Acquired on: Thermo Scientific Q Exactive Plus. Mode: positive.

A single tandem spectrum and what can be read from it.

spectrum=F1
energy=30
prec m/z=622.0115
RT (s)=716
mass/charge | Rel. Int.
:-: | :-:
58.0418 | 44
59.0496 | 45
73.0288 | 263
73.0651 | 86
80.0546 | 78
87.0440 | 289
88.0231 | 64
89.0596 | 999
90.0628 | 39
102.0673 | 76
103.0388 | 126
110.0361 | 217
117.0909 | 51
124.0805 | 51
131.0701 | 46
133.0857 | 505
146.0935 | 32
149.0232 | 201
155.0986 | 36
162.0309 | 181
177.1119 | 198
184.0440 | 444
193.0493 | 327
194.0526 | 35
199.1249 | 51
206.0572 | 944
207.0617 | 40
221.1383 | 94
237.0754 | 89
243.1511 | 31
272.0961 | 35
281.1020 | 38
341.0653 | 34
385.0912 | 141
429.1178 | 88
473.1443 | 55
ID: Fragments with one fitting formula: 103.0388 C4H7O3+, 89.0596 C4H9O2+, 87.0440 C4H7O2+, 73.0651 C4H9O+, 73.0288 C3H5O2+. Possible markers: 89.0596 (polyethylene glycol unit). The spectrum may be mixed.
